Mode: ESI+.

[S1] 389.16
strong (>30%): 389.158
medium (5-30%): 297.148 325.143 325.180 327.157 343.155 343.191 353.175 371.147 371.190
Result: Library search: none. No confident formula. RT 5.9 min.

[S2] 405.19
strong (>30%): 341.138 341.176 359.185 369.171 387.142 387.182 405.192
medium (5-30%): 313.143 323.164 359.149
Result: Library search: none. No confident formula. RT 5.9 min.

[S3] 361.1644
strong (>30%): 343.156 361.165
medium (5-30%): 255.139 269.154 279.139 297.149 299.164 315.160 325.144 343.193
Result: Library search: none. No confident formula. RT 5.9 min.

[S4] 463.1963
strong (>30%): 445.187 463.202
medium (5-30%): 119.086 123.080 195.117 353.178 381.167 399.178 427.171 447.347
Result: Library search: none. No confident formula. Small ions: 123.080 C8H11O+, 119.086 C9H11+. RT 6.0 min.

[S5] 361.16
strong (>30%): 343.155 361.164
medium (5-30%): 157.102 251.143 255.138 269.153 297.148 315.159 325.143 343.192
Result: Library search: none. No confident formula. RT 6.0 min.

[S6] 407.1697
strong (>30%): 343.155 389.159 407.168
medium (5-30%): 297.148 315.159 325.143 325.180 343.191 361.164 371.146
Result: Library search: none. No confident formula. RT 6.1 min.

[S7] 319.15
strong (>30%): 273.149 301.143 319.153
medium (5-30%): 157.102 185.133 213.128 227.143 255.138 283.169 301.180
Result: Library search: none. No confident formula. Small ions: 157.102 C12H13+. RT 6.1 min.

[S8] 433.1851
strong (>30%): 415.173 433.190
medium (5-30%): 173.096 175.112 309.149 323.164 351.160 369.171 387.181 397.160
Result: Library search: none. No confident formula. RT 6.1 min.

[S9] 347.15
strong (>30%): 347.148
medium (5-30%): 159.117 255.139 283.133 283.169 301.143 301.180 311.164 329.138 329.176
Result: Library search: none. No confident formula. Small ions: 159.117 C12H15+. RT 6.1 min.

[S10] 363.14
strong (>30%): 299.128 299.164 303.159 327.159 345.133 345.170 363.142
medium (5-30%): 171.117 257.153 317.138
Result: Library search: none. No confident formula. Small ions: 171.117 C13H15+. RT 6.1 min.

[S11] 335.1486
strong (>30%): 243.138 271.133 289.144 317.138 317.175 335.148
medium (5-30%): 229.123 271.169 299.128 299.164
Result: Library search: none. No confident formula. RT 6.1 min.

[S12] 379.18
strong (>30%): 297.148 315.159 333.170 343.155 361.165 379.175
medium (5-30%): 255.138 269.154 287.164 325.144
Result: Probably not a sample metabolite as such: calcium adduct ion, CaC16H34NO4Cl+. (p = 0.55). RT 6.1 min.

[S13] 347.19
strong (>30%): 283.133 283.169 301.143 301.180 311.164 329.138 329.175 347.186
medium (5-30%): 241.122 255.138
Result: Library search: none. No confident formula. RT 6.1 min.

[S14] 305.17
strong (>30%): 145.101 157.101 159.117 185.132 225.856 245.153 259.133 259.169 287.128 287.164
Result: Probably not a sample metabolite as such: calcium adduct ion, CaC13H31NO2S+. (p = 0.53). RT 6.2 min.

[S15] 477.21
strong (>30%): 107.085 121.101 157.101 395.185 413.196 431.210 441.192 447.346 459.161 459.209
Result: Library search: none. No confident formula. Small ions: 157.101 C12H13+, 121.101 C9H13+, 107.085 C8H11+. RT 6.2 min.

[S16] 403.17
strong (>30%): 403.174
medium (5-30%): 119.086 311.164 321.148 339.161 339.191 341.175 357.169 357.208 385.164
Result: Probably not a sample metabolite as such: calcium adduct ion, CaC17H33NO5S+. (p = 0.62). RT 6.2 min.

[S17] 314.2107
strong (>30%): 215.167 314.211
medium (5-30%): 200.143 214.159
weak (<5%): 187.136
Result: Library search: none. No confident formula. RT 6.2 min.

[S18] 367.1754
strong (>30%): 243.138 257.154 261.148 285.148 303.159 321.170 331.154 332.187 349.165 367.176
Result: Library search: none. No confident formula. RT 6.2 min.

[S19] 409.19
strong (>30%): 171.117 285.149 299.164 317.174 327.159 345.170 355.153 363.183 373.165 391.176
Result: Probably not a sample metabolite as such: calcium adduct ion, CaC17H36NO5Cl+. (p = 0.52). RT 6.2 min.

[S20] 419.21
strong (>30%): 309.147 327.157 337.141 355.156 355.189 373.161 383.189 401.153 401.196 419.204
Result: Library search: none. No confident formula. RT 6.2 min.

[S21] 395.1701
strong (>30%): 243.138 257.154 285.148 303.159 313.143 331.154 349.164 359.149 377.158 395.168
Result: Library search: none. No confident formula. RT 6.2 min.

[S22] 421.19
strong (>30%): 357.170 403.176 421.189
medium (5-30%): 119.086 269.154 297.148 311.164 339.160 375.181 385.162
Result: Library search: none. No confident formula. Small ions: 119.086 C9H11+. RT 6.3 min.

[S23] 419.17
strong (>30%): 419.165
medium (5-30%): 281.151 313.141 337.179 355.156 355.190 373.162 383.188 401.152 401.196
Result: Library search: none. No confident formula. RT 6.3 min.

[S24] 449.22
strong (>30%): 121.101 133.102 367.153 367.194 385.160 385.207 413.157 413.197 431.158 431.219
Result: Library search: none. No confident formula. Small ions: 133.102 C10H13+, 121.101 C9H13+. RT 6.3 min.

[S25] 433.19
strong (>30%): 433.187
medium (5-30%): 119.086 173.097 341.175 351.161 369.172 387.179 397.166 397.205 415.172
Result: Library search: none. No confident formula. Small ions: 119.086 C9H11+. RT 6.3 min.

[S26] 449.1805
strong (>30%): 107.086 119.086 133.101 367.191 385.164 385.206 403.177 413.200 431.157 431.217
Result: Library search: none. No confident formula. Small ions: 133.101 C10H13+, 119.086 C9H11+, 107.086 C8H11+. RT 6.3 min.

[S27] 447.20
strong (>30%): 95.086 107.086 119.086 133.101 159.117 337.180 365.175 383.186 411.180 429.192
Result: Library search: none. No confident formula. Small ions: 159.117 C12H15+, 133.101 C10H13+, 119.086 C9H11+, 107.086 C8H11+, 95.086 C7H11+. RT 6.4 min.

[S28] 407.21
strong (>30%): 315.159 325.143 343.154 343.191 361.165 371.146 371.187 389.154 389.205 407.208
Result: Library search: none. No confident formula. RT 6.4 min.

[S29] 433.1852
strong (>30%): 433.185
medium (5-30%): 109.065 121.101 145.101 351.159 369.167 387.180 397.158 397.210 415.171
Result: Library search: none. No confident formula. Small ions: 121.101 C9H13+, 109.065 C7H9O+. RT 6.4 min.

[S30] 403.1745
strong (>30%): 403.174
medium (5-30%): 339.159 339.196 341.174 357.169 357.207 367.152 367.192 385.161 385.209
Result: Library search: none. No confident formula. RT 6.5 min.

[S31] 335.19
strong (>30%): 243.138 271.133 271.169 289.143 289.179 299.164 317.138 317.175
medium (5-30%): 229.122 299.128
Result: Probably not a sample metabolite as such: calcium adduct ion, CaC18H31O3+. (p = 0.65). RT 6.5 min.

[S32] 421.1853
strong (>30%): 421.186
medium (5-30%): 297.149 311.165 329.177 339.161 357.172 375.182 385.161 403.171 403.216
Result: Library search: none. No confident formula. RT 6.5 min.

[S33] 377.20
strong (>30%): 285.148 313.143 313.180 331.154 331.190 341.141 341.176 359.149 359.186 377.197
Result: Probably not a sample metabolite as such: calcium adduct ion, CaC17H36NO3Cl+. (p = 0.52). RT 6.5 min.

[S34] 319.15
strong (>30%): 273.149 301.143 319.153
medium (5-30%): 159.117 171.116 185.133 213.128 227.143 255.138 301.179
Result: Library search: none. No confident formula. RT 6.5 min.

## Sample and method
Source given for the study: environmental samples
Acquired on: Q Exactive
Method: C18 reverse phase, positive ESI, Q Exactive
Material: seawater dissolved organic matter
Extract: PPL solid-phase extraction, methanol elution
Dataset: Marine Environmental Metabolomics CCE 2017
